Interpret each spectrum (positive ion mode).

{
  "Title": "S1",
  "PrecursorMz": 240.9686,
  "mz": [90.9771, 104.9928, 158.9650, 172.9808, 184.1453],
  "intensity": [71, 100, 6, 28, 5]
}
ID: Probably not a sample metabolite as such: salt cluster ion, C4H5O6Na4+. (p = 0.97). It comes off at 2.7 min.

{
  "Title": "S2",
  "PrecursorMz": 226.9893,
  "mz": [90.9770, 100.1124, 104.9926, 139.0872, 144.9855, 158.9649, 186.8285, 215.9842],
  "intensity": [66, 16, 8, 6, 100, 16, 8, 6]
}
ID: Reads as inorganic or metal-containing ion. (p = 0.80). It comes off at 2.7 min.

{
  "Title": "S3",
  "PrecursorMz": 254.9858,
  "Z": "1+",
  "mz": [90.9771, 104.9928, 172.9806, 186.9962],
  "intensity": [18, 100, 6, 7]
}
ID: Probably not a sample metabolite as such: salt cluster ion, C5H7O6Na4+. (p = 0.97). It comes off at 2.7 min.

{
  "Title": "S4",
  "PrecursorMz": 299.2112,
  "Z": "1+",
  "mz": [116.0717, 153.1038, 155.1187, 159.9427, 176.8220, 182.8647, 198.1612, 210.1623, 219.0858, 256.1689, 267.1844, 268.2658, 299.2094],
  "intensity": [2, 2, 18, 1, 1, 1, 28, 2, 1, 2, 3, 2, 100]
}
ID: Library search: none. No formula scored well. Mass differences fit CH4O to 267.1844. By mass alone: 155.1187 C8H15N2O+. It comes off at 2.8 min.

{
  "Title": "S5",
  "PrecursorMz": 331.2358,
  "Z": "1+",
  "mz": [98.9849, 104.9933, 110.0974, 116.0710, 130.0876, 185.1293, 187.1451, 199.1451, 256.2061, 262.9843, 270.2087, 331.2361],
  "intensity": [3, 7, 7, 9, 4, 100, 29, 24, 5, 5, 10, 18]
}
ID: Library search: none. Tentative formulas, best first: C15H31N4O4+, score 0.25. By mass alone: 116.0710 C5H10NO2+, 110.0974 C7H12N+. It comes off at 2.8 min.

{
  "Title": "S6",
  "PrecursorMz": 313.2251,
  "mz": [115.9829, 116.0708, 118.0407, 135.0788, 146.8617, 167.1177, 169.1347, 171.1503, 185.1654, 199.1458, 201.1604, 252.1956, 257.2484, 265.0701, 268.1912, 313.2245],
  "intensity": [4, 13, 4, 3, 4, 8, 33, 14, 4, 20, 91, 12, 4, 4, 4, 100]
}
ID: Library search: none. Tentative formulas, best first: C15H29N4O3+, score 0.15. By mass alone: 171.1503 C9H19N2O+, 169.1347 C9H17N2O+, 116.0708 C5H10NO2+. It comes off at 2.8 min.

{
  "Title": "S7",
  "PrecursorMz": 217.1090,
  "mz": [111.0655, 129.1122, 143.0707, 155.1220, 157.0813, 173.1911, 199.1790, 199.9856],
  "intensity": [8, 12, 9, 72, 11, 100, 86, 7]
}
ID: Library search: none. No formula scored well. By mass alone: 143.0707 C7H11O3+. It comes off at 2.9 min.

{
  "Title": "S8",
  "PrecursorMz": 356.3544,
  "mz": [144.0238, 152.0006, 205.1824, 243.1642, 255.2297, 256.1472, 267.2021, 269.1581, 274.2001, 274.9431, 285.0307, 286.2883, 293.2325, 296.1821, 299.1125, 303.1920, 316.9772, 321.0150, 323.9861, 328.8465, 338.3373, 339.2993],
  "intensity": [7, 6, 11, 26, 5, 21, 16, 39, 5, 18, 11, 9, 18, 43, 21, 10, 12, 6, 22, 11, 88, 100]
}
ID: Tentative composition C22H46NO2+. This scan alone may not settle the call. Some main peaks are unassigned, so the spectrum may be mixed. It comes off at 2.9 min.

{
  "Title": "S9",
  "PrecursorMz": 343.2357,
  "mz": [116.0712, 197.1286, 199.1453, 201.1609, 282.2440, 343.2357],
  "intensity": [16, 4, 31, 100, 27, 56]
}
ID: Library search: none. Tentative formulas, best first: C16H31N4O4+, score 0.48. By mass alone: 116.0712 C5H10NO2+. It comes off at 2.9 min.

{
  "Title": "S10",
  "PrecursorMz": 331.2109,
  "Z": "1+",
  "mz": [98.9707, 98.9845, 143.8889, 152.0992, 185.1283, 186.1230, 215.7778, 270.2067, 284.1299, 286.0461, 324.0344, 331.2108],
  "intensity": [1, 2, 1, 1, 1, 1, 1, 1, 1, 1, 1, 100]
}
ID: The ion is C15H32NaO6+. This ion alone may not settle the call. It comes off at 3.0 min.

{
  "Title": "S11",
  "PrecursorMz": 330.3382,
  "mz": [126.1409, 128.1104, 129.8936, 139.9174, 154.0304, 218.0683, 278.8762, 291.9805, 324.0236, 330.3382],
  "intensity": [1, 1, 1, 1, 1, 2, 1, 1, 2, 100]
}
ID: Tentative composition C20H44NO2+. This scan alone may not settle the call. It comes off at 3.0 min.

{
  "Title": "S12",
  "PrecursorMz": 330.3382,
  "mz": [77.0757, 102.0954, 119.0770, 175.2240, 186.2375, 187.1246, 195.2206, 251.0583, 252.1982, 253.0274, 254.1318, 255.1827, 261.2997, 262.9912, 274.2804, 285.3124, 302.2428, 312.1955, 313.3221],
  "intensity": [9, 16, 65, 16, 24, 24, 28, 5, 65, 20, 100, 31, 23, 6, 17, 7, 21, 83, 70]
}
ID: Tentative composition C20H44NO2+. This scan alone may not settle the call. Some main peaks are unassigned, so the spectrum may be mixed. It comes off at 3.0 min.

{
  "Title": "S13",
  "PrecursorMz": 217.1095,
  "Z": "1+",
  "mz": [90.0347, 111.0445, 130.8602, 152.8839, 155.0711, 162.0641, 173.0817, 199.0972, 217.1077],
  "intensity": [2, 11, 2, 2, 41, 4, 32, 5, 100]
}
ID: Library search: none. No formula scored well. By mass alone: 173.0817 C8H13O4+, 155.0711 C8H11O3+, 111.0445 C6H7O2+, 90.0347 C6H4N+. It comes off at 3.0 min.

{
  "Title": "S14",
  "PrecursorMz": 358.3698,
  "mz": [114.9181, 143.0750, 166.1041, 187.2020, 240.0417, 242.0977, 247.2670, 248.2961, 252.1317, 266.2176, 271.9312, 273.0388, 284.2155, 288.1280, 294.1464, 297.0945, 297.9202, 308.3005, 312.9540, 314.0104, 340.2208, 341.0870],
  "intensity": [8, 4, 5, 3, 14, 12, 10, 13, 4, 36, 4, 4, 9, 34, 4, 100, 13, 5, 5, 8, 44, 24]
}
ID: Tentative composition C22H48NO2+. This scan alone may not settle the call. Some main peaks are unassigned, so the spectrum may be mixed. It comes off at 3.0 min.

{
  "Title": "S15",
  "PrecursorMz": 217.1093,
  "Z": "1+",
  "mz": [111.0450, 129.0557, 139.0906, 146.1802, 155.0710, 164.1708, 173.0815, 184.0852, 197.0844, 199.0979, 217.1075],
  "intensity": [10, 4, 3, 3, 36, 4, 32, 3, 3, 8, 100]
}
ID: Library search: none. No formula scored well. Mass differences fit H2O to 199.0979. By mass alone: 173.0815 C8H13O4+, 155.0710 C8H11O3+, 111.0450 C6H7O2+. It comes off at 3.2 min.

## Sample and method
Species: Homo sapiens
Acquired on: LTQ Orbitrap Velos
Run details: time: 48 h; material: cells; treatment: viral protein NSP6 plasmid; strain: HEK293T
Data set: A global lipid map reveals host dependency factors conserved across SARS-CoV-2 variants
